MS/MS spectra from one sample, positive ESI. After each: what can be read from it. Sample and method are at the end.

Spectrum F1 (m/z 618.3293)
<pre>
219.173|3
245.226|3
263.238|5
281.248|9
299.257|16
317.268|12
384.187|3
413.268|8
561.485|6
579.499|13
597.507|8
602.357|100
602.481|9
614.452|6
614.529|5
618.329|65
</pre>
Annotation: Tentative composition C34H49KN3O5+. Another ion of the same compound would help confirm this. Much of the strong signal is not assigned to this ion. Eluted at 194 s.

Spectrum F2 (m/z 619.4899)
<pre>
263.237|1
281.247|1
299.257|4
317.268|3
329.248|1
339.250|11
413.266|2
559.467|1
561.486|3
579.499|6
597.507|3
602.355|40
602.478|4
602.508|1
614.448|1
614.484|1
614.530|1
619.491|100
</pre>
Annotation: Tentative composition C36H68NaO6+. Another ion of the same compound would help confirm this. Eluted at 194 s.

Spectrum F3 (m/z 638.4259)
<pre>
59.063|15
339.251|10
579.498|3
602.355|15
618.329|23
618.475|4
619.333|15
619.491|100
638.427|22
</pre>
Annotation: Tentative composition C36H56N5O5+. Another ion of the same compound would help confirm this. Much of the strong signal is not assigned to this ion. Eluted at 194 s.

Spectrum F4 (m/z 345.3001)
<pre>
57.072|7
71.086|4
137.133|2
199.023|4
235.239|3
253.252|20 <C17H33O+ loss of C3H8O3>
262.980|2
271.262|6 <C17H35O2+ loss of C3H6O2>
313.309|2
327.289|100 <C20H39O3+ loss of H2O>
328.081|19
331.327|2
345.299|20 <C20H41O4+ (precursor)>
</pre>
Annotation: A weak lead: MG 17:0, C20H40O4, [M+H]+. (p = 0.61). Eluted at 200 s.

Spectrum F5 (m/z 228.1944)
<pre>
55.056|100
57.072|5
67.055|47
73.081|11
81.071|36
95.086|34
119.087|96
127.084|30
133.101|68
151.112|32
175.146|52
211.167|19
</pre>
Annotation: Neutral losses: NH3 to 211.167. Small ions: 67.055 C5H7+. No confident formula. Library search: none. Eluted at 200 s.

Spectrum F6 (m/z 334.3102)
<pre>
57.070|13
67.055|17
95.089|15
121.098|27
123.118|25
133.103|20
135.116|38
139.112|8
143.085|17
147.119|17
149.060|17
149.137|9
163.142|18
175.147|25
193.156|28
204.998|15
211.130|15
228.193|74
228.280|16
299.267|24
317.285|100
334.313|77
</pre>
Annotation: Ion formula C22H40NO+; adduct and structure open. Eluted at 201 s.

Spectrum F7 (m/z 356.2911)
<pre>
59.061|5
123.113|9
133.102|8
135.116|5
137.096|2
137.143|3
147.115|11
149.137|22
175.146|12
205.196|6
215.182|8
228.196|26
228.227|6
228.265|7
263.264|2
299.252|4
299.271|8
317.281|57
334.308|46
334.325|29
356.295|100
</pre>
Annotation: Ion formula C22H39NNaO+; adduct and structure open. Another ion of the same compound would help confirm this. Eluted at 201 s.

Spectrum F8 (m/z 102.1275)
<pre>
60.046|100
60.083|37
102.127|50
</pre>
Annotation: Tentative composition C6H16N+. Much of the strong signal is not assigned to this ion. Eluted at 208 s.

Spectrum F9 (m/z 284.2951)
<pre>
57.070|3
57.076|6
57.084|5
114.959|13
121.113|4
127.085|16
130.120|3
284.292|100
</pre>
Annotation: Ion formula C18H38NO+; adduct and structure open. Eluted at 208 s.

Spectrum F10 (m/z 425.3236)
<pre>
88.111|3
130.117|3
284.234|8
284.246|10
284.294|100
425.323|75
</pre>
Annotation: Tentative composition C23H46NaO5+. Another ion of the same compound would help confirm this. Eluted at 208 s.

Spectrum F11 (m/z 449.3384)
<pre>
59.062|100
59.082|2
149.024|91 <C8H5O3+>
167.033|11 <C8H7O4+>
191.071|5 <C11H11O3+>
209.083|5
261.155|2
279.158|8 <C16H23O4+>
284.236|12 <C20H30N+>
284.294|51 <C18H38NO+>
391.286|43 <C24H39O4+ loss of C2H6N2>
425.322|55
436.340|52
449.343|15
</pre>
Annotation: Ion formula C26H45N2O4+; adduct and structure open. Another ion of the same compound would help confirm this. (p = 0.95). Eluted at 209 s.

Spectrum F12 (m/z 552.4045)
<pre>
104.106|3
124.999|3
149.023|87 <C8H5O3+>
149.067|3
167.033|15 <C8H7O4+>
184.068|7
184.078|4
191.070|6 <C11H11O3+>
209.079|11 <C11H13O4+>
279.158|13 <C16H23O4+>
284.236|9 <C20H30N+>
284.295|80 <C18H38NO+>
391.286|62
425.323|100
436.339|77
449.341|50
552.405|56 <C28H59NO7P+ (precursor)>
</pre>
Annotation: Ion formula C28H59NO7P+; adduct and structure open. A better scan would help confirm this. (p = 0.96). Eluted at 209 s.

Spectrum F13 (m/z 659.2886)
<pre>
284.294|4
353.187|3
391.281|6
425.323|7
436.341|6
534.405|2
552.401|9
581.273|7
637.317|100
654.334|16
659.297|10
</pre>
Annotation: Tentative composition C33H50NaO8P2+. Much of the strong signal is not assigned to this ion. Eluted at 209 s.

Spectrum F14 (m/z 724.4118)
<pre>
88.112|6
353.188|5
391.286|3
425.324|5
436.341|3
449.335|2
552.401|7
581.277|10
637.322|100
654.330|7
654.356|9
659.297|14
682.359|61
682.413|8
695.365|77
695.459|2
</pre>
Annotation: Neutral losses: C3H6 to 682.359. Small ions: 88.112 C5H14N+. No confident formula. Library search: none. Eluted at 210 s.

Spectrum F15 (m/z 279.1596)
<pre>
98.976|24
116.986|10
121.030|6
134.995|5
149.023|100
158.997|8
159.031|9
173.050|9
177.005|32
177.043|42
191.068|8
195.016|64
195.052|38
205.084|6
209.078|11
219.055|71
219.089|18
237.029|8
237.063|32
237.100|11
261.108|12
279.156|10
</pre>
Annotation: Likely formula C16H22O4 ([M+H]+, ion C16H23O4+). Much of the strong signal is not assigned to this ion. Eluted at 212 s.

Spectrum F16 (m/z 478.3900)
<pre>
88.112|100 <C5H14N+>
149.022|8 <C8H5O3+>
177.006|3
177.043|3
195.016|10
195.054|4
219.056|14
219.092|3
237.065|6
237.101|3
279.094|25
279.148|2
478.387|31 <C29H52NO4+ (precursor)>
</pre>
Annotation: Tentative composition C29H52NO4+. A better scan would help confirm this. (p = 0.81). Eluted at 213 s.

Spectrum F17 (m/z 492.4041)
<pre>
102.127|84
149.023|100 <C8H5O3+>
150.026|52
151.028|36
167.032|25 <C8H7O4+>
168.036|12
169.041|8
191.071|17 <C11H11O3+>
209.079|21 <C11H13O4+>
210.082|16
279.160|23 <C16H23O4+>
280.161|9
281.167|10
307.112|7
348.327|11 <C23H42NO+>
363.173|19
391.282|87 <C24H39O4+>
393.292|63
393.371|12 <C26H49O2+ loss of C4H5NO2>
419.239|15
475.298|20
492.401|53 <C30H54NO4+ (precursor)>
</pre>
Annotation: Tentative composition C30H54NO4+. (p = 0.53). Eluted at 215 s.

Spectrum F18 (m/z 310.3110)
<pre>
55.019|4
55.056|25
57.069|14 <C4H9+>
57.081|4
67.057|5
69.070|13 <C5H9+>
81.072|4
83.084|4
100.076|3 <C5H10NO+>
114.088|3
121.105|15
123.118|7 <C9H15+>
128.106|10 <C7H14NO+>
135.115|20 <C10H15+>
149.132|9 <C11H17+>
163.146|2
275.277|5
293.169|3
310.310|100 <C20H40NO+ (precursor)>
</pre>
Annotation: Tentative composition C20H40NO+. (p = 0.86). Eluted at 216 s.

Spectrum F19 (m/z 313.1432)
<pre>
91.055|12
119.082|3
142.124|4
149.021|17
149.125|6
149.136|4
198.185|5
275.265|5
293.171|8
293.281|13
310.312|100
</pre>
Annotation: Ion formula C19H21O4+; adduct and structure open. A better scan would help confirm this. Much of the strong signal is not assigned to this ion. Eluted at 216 s.

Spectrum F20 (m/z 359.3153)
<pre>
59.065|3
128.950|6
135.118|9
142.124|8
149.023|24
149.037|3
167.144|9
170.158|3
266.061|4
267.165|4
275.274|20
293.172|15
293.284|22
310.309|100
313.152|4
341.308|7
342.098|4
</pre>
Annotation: Tentative composition C21H43O4+. Eluted at 217 s.

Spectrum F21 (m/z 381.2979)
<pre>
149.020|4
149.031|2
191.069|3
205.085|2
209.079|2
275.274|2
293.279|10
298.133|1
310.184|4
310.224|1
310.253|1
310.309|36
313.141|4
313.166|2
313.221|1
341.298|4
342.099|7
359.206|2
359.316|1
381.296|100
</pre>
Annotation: Ion formula C21H42NaO4+; adduct and structure open. Another ion of the same compound would help confirm this. Eluted at 217 s.

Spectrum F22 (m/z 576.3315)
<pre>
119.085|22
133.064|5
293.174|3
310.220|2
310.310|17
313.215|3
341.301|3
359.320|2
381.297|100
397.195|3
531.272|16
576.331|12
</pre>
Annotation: Neutral losses: C2H7N to 531.272. Small ions: 119.085 C9H11+. No confident formula. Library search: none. Eluted at 217 s.

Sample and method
Organism: Homo sapiens
Sample metadata: material: plasma
Study: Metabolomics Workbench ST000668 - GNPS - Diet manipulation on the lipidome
